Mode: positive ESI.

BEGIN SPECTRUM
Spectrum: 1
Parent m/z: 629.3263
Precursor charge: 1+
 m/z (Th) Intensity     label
  70.0656     10000  C4H8N+
  72.0811      1879 C4H10N+
  84.0447       676 C4H6NO+
  84.0811      2009 C5H10N+
  86.0966      5356 C5H12N+
 127.0504       650 C5H7N2O2+
 129.1022      2988 C6H13N2O+
 136.0752       586 C8H10NO+
 172.0723      3298 C6H10N3O3+
 198.0887       638
 217.1193      5225
 229.1549      1023 C11H21N2O3+
 240.1351       730 C11H18N3O3+
 272.1261       652 C14H19NNaO3+
 285.1568       814
 368.1960      1851
 396.1889       867
 503.3615       569
END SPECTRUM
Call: Likely formula C29H46N6O8 ([M+Na]+, ion C29H46N6NaO8+). Class: Polypeptides. Another ion of the same compound would help confirm this. RT = 2.0 min

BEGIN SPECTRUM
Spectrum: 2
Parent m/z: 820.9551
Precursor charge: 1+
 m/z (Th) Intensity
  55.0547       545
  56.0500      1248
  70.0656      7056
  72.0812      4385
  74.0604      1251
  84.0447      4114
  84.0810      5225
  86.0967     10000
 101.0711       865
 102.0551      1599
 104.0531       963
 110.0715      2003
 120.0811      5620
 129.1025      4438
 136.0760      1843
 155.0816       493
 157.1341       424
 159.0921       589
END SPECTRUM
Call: Low-mass fragments fit 159.0921 C10H11N2+, 136.0760 C8H10NO+, 129.1025 C6H13N2O+, 120.0811 C8H10N+, 110.0715 C5H8N3+, 102.0551 C4H8NO2+, 101.0711 C4H9N2O+, 86.0967 C5H12N+, 84.0810 C5H10N+, 84.0447 C4H6NO+, 74.0604 C3H8NO+, 72.0812 C4H10N+, 70.0656 C4H8N+, 56.0500 C3H6N+, 55.0547 C4H7+. Possible markers: 136.0760 (tyrosine immonium), 120.0811 (phenylalanine immonium), 110.0715 (histidine immonium). RT = 4.2 min

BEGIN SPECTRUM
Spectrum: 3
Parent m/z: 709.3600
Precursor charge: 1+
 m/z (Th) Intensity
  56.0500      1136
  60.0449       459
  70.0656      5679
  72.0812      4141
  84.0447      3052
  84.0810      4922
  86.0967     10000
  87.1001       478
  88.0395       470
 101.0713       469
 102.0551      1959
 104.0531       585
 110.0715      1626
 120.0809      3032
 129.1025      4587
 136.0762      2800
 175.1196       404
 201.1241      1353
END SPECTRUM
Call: Low-mass fragments fit 136.0762 C8H10NO+, 129.1025 C6H13N2O+, 120.0809 C8H10N+, 110.0715 C5H8N3+, 102.0551 C4H8NO2+, 86.0967 C5H12N+, 84.0810 C5H10N+, 84.0447 C4H6NO+, 72.0812 C4H10N+, 70.0656 C4H8N+, 56.0500 C3H6N+. Possible markers: 136.0762 (tyrosine immonium), 120.0809 (phenylalanine immonium), 110.0715 (histidine immonium). RT = 4.3 min

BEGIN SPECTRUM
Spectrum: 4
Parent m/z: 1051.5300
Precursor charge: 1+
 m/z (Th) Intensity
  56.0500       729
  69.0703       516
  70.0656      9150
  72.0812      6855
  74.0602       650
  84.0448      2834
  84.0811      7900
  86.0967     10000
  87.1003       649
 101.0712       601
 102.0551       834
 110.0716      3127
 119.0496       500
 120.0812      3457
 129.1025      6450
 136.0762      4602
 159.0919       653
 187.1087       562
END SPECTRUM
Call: Low-mass fragments fit 159.0919 C10H11N2+, 136.0762 C8H10NO+, 129.1025 C6H13N2O+, 120.0812 C8H10N+, 110.0716 C5H8N3+, 102.0551 C4H8NO2+, 101.0712 C4H9N2O+, 86.0967 C5H12N+, 84.0811 C5H10N+, 84.0448 C4H6NO+, 74.0602 C3H8NO+, 72.0812 C4H10N+, 70.0656 C4H8N+, 69.0703 C5H9+, 56.0500 C3H6N+. Possible markers: 136.0762 (tyrosine immonium), 120.0812 (phenylalanine immonium), 110.0716 (histidine immonium). RT = 4.5 min

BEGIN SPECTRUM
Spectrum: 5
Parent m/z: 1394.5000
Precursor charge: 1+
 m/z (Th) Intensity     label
  56.0500      1077  C3H6N+
  70.0655      5430  C4H8N+
  72.0811      1487 C4H10N+
  84.0446      5132 C4H6NO+
  84.0810      4922 C5H10N+
  86.0602      1306 C4H8NO+
  86.0966     10000 C5H12N+
  88.0394      3154 C3H6NO2+
 101.0712      3267 C4H9N2O+
 102.0553      2120 C4H8NO2+
 114.0551      3137 C5H8NO2+
 120.0809      4204 C8H10N+
 129.0660      1226 C5H9N2O2+
 129.1024      4729 C6H13N2O+
 133.0610      3767 C4H9N2O3+
 226.0826      1105
 229.0819      2285 C9H13N2O5+
 244.0933      4233
END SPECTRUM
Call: Ion formula probably C65H80N13O16S3+. RT = 4.7 min

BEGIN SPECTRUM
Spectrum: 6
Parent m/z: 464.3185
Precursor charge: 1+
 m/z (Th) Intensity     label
  75.0266     10000  C3H7S+
  81.0700       402   C6H9+
  92.0530      2542 C3H10NS+
 126.0219      1124 C2H8NO3S+
 133.1015       804 C10H13+
 159.1171       772 C12H15+
 174.0951      1656 C8H16NOS+
 185.1324       414 C14H17+
 209.1327      1276 C16H17+
 213.1640      1238 C16H21+
 227.1439      1136 C16H19O+
 227.1799       995 C17H23+
 319.2421      1674 C24H31+
 337.2526      3530 C24H33O+
 338.2591       409
 428.2989      5459 C27H42NOS+ loss of 2 H2O
 429.3036      1003
END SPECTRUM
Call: [M+H-H2O]+ of C27H47NO4S; best candidate, uncertain: CSCCNC(=O)CCC(C)C1CCC2C3C(O)CC4CC(O)CCC4(C)C3CC(O)C12C. Class: Steroids and steroid derivatives. RT = 5.1 min.
Structure candidates for C27H47NO4S [M+H-H2O]+, most likely first: CSCCNC(=O)CCC(C)C1CCC2C3C(O)CC4CC(O)CCC4(C)C3CC(O)C12C 0.57; CSCCNC(=O)CCC(C)C1CCC2C3C(O)C(O)C4CC(O)CCC4(C)C3CCC12C 0.09; other 0.34

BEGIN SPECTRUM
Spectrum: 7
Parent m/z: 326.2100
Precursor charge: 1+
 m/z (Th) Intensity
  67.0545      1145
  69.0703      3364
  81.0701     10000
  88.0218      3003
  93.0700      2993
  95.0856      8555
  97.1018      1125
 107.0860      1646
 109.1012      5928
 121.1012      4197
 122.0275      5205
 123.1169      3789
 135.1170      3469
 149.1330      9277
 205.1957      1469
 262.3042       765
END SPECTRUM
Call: Low-mass fragments fit 149.1330 C11H17+, 135.1170 C10H15+, 123.1169 C9H15+, 121.1012 C9H13+, 109.1012 C8H13+, 107.0860 C8H11+, 97.1018 C7H13+, 95.0856 C7H11+, 93.0700 C7H9+, 81.0701 C6H9+, 69.0703 C5H9+, 67.0545 C5H7+. Ranked ion formulas (unconfirmed): C13H32N3O4S+ 0.09. RT = 5.3 min

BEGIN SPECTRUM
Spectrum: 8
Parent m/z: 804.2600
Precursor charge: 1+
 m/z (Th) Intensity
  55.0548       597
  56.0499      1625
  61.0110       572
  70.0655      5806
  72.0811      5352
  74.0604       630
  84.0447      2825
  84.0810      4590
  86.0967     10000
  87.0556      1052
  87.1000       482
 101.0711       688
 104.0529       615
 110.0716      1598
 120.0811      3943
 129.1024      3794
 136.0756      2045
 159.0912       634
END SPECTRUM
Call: Low-mass fragments fit 129.1024 C6H13N2O+, 120.0811 C8H10N+, 110.0716 C5H8N3+, 101.0711 C4H9N2O+, 87.0556 C3H7N2O+, 86.0967 C5H12N+, 84.0810 C5H10N+, 84.0447 C4H6NO+, 74.0604 C3H8NO+, 72.0811 C4H10N+, 70.0655 C4H8N+, 56.0499 C3H6N+, 55.0548 C4H7+. Possible markers: 120.0811 (phenylalanine immonium), 110.0716 (histidine immonium), 86.0967 (leucine or isoleucine immonium). RT = 5.5 min

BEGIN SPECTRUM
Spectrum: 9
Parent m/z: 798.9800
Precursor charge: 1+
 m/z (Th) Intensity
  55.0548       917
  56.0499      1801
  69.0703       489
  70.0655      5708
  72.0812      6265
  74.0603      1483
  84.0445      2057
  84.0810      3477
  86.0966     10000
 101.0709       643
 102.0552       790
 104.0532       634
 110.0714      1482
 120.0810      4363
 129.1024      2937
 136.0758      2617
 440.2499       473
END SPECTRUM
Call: Low-mass fragments fit 136.0758 C8H10NO+, 129.1024 C6H13N2O+, 120.0810 C8H10N+, 110.0714 C5H8N3+, 102.0552 C4H8NO2+, 101.0709 C4H9N2O+, 86.0966 C5H12N+, 84.0810 C5H10N+, 84.0445 C4H6NO+, 74.0603 C3H8NO+, 72.0812 C4H10N+, 70.0655 C4H8N+, 56.0499 C3H6N+, 55.0548 C4H7+. Possible markers: 136.0758 (tyrosine immonium), 120.0810 (phenylalanine immonium), 86.0966 (leucine or isoleucine immonium). RT = 5.6 min

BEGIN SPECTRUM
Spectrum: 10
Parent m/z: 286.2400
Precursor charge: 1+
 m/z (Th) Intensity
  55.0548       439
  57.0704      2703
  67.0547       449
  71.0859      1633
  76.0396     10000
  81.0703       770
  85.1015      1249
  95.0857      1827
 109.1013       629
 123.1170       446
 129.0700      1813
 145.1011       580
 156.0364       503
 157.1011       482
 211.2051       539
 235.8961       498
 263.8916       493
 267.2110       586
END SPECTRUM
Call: Low-mass fragments fit 85.1015 C6H13+, 81.0703 C6H9+, 76.0396 C2H6NO2+, 71.0859 C5H11+, 57.0704 C4H9+. RT = 6.6 min

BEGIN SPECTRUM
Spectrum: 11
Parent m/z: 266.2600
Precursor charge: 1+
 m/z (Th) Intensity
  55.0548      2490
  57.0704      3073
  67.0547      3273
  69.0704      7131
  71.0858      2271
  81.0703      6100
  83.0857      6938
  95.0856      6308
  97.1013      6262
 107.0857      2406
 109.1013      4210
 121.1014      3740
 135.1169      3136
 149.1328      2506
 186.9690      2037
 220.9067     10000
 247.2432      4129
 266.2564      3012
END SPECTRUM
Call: Low-mass fragments fit 149.1328 C11H17+, 135.1169 C10H15+, 121.1014 C9H13+, 109.1013 C8H13+, 107.0857 C8H11+, 97.1013 C7H13+, 95.0856 C7H11+, 83.0857 C6H11+, 81.0703 C6H9+, 71.0858 C5H11+, 69.0704 C5H9+, 67.0547 C5H7+, 57.0704 C4H9+, 55.0548 C4H7+. RT = 7.1 min

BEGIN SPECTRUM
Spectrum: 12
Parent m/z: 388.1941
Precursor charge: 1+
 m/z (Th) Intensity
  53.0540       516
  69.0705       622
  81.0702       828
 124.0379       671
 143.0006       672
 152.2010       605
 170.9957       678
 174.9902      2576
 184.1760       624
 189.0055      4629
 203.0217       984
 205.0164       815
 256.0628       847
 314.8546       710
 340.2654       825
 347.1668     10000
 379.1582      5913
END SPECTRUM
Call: Low-mass fragments fit 81.0702 C6H9+, 69.0705 C5H9+. RT = 8.0 min

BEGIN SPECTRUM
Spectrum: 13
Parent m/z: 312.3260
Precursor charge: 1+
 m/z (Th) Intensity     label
  57.0705      1552   C4H9+
  71.0861       563  C5H11+
  85.9069       347
  88.0761       715 C4H10NO+
  92.9020       422
  95.0858       643  C7H11+
 102.0919       384 C5H12NO+
 124.0656       361
 262.8208       392
 294.2320       457
 312.3271     10000 C20H42NO+ (precursor)
END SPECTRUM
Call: Likely formula C20H41NO ([M+H]+, ion C20H42NO+). RT = 9.0 min.
Structure candidates for C20H41NO [M+H]+, most likely first: 4-hexadecylmorpholine, CCCCCCCCCCCCCCCCN1CCOCC1 0.11; other 0.89

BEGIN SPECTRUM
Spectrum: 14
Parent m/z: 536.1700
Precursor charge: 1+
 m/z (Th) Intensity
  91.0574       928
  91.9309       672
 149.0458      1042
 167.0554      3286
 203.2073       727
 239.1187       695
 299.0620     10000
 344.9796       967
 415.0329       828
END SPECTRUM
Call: Reads as siloxane background ion. RT = 10.0 min

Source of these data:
Organism or sample type: Mus musculus
Acquired on: Q Exactive
Preparation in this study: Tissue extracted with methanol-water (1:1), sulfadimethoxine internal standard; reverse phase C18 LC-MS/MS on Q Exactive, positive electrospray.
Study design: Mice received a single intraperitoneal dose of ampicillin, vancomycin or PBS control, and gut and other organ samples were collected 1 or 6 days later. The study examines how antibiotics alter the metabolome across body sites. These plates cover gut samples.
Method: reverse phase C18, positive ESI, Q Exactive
Extract: methanol-water (1:1)
Data set: ABX 3D Mouse Plates 1-16
Repository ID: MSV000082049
